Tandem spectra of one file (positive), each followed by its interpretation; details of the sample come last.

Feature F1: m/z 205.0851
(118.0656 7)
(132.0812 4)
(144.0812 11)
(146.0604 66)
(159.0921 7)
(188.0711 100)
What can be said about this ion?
Small ions: 159.0921 C10H11N2+, 144.0812 C10H10N+. No confident formula. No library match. tR 3.7 min.

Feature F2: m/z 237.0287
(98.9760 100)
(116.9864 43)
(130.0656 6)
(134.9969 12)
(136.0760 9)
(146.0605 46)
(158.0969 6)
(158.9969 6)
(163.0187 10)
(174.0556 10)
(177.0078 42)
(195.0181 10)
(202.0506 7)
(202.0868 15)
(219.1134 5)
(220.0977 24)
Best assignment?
Probably not a sample metabolite as such: calcium adduct ion, CaC7H12NO4Na+. (p = 0.77). tR 3.6 min.

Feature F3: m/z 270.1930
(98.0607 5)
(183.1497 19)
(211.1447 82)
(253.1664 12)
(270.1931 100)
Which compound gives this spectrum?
[M+H]+ of C12H23N5O2; a weak lead is cyclo(L-Leu-Arg), CC(C)CC1NC(=O)C(CCCNC(=N)N)NC1=O or something close to it. Class: Carboxylic acids and derivatives. (p = 0.52). tR 3.6 min.
Structure candidates for C12H23N5O2 [M+H]+, most likely first: cyclo(L-Leu-Arg), CC(C)CC1NC(=O)C(CCCNC(=N)N)NC1=O 43%; CCC(C)C1NC(=O)C(CCCNC(=N)N)NC1=O (in silico) 7%; something else 50%
Fragment ions: m/z 270.1931 C12H24N5O2+ precursor; m/z 253.1664 C12H21N4O2+; m/z 211.1447 C11H19N2O2+; m/z 183.1497 C10H19N2O+; m/z 98.0607 C5H8NO+

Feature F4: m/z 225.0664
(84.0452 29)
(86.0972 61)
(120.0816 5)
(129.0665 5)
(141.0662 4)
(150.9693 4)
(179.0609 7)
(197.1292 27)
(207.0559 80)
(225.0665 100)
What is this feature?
phenazine-1-carboxylic acid, O=C(O)c1cccc2nc3ccccc3nc12; C13H8N2O2, [M+H]+. No standard was run. tR 3.7 min.

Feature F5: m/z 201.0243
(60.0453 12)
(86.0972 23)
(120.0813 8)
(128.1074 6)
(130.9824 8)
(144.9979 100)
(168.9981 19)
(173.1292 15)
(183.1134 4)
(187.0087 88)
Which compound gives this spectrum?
Mass differences fit CH4O to 168.9981. No confident formula. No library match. tR 3.5 min.

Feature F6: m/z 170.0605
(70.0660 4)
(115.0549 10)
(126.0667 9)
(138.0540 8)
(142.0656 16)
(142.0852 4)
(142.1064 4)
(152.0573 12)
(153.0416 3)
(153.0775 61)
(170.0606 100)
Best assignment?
Composition C11H8NO+; not identified further. This scan alone may not settle the call. tR 3.6 min.

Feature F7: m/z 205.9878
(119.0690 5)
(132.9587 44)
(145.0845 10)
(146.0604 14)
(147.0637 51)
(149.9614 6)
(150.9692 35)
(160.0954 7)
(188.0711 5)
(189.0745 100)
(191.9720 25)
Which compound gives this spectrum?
Probably not a sample metabolite as such: iron adduct ion, FeC5H10O5+. (p = 0.94). tR 3.6 min.

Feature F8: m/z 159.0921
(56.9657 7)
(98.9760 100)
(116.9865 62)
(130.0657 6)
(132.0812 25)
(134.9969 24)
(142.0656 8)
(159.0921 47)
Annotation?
Tentative composition C10H11N2+. Much of the strong signal is not assigned to this ion. tR 3.6 min.

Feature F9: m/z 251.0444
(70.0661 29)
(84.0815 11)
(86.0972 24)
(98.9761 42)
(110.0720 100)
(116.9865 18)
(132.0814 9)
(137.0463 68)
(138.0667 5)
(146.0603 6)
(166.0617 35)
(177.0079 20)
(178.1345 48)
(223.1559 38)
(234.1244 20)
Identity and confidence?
Small ions: 137.0463 C5H5N4O+, 110.0720 C5H8N3+, 86.0972 C5H12N+, 84.0815 C5H10N+. No confident formula. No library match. tR 3.5 min.

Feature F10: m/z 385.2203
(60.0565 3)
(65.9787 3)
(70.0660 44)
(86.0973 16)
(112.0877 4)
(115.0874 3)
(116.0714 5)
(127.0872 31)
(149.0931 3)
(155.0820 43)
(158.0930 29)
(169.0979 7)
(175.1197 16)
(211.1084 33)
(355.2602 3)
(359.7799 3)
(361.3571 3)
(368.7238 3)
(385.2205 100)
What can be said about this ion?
Tentative composition C16H29N6O5+. (p = 0.66). tR 3.6 min.
Fragment ions: m/z 385.2205 C16H29N6O5+ precursor; m/z 211.1084 C10H15N2O3+; m/z 175.1197 C6H15N4O2+; m/z 169.0979 C8H13N2O2+; m/z 158.0930 C6H12N3O2+; m/z 155.0820 C7H11N2O2+; m/z 149.0931 C5H13N2O3+; m/z 127.0872 C6H11N2O+; m/z 116.0714 C5H10NO2+; m/z 115.0874 C5H11N2O+; m/z 112.0877 C5H10N3+; m/z 86.0973 C5H12N+; m/z 70.0660 C4H8N+

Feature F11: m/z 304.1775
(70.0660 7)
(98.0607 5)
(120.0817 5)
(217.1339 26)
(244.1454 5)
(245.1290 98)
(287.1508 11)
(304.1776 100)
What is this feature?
[M+H]+ of C15H21N5O2; probably N=C(N)NCCCC1NC(=O)C(Cc2ccccc2)NC1=O or a near isomer. Class: Carboxylic acids and derivatives. (p = 0.74). tR 3.6 min.
Structure candidates for C15H21N5O2 [M+H]+, most likely first: N=C(N)NCCCC1NC(=O)C(Cc2ccccc2)NC1=O 74%; something else 26%
Fragment ions: m/z 304.1776 C15H22N5O2+ precursor; m/z 287.1508 C15H19N4O2+; m/z 245.1290 C14H17N2O2+; m/z 244.1454 C14H18N3O+; m/z 217.1339 C13H17N2O+; m/z 120.0817 C8H10N+; m/z 98.0607 C5H8NO+; m/z 70.0660 C4H8N+

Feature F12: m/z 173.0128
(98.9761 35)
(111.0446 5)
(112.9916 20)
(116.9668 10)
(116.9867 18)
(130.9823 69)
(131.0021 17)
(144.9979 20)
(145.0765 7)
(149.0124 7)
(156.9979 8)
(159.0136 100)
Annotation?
Mass differences fit C2H2O to 131.0021, C2H4O2 to 112.9916. Small ions: 111.0446 C6H7O2+. No confident formula. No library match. tR 3.6 min.

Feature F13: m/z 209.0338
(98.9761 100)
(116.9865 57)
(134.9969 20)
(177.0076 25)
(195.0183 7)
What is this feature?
Probably not a sample metabolite as such: calcium adduct ion, CaC5H13O6+. (p = 0.86). tR 3.6 min.

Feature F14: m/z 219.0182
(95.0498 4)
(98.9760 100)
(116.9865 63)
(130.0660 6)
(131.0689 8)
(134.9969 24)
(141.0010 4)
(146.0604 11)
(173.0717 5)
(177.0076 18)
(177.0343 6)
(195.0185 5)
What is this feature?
Mass differences fit C2H2O to 177.0076. Formula candidates: C4H13O6P2+, score 0.18. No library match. tR 3.7 min.

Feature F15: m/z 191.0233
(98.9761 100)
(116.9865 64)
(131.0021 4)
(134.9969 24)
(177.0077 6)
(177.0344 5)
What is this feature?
Probably not a sample metabolite as such: calcium adduct ion, CaC5H11O5+. (p = 0.88). tR 3.6 min.

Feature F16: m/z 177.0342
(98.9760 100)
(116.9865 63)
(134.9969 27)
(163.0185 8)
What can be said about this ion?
Probably not a sample metabolite as such: calcium adduct ion, CaC7H9N2O+. (p = 0.73). tR 3.7 min.

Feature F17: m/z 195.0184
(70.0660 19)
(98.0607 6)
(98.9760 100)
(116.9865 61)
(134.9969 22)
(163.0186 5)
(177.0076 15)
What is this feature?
Probably not a sample metabolite as such: calcium adduct ion, CaC4H11O6+. (p = 0.76). tR 3.7 min.

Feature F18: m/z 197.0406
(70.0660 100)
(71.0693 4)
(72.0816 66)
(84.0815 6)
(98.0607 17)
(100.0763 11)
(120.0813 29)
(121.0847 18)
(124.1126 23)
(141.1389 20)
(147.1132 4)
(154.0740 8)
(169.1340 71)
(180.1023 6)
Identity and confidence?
Likely inorganic or metal-containing ion. This scan alone may not settle the call. (p = 0.78). tR 3.6 min.

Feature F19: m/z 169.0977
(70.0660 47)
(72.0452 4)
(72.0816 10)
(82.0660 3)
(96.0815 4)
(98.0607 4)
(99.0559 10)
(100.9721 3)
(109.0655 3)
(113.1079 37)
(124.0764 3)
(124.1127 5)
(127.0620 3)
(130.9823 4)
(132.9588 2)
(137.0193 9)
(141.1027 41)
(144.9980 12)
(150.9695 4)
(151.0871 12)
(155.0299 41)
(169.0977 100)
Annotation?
Likely formula C8H12N2O2 ([M+H]+, ion C8H13N2O2+). (p = 0.82). tR 3.6 min.
Structure candidates for C8H12N2O2 [M+H]+, most likely first: Cyclo(-Ala-Pro), CC1N=C(O)C2CCCN2C1=O 28%; something else 72%
Fragment ions: m/z 169.0977 C8H13N2O2+ precursor; m/z 151.0871 C8H11N2O+; m/z 141.1027 C7H13N2O+; m/z 124.0764 C7H10NO+; m/z 113.1079 C6H13N2+; m/z 109.0655 C7H9O+; m/z 99.0559 C4H7N2O+; m/z 98.0607 C5H8NO+; m/z 96.0815 C6H10N+; m/z 82.0660 C5H8N+; m/z 72.0816 C4H10N+; m/z 72.0452 C3H6NO+; m/z 70.0660 C4H8N+

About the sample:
Organism or sample type: Pseudomonas plecoglossicida
Instrument: Q Exactive
Preparation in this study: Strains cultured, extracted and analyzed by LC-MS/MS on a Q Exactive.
Study design: Soil bacterial isolates from a citizen-science antibiotic discovery project were grown and extracted for LC-MS/MS. The dataset was used to mine non-ribosomal peptides by matching spectra to genomes. Runs are one per strain plus blanks or controls, with no treatment groups.
Strain: YNA158
Project: Tiny Earth JGI strains Batch 1
Tags: Tiny Earth, JGI, Antibiotic Discovery
Repository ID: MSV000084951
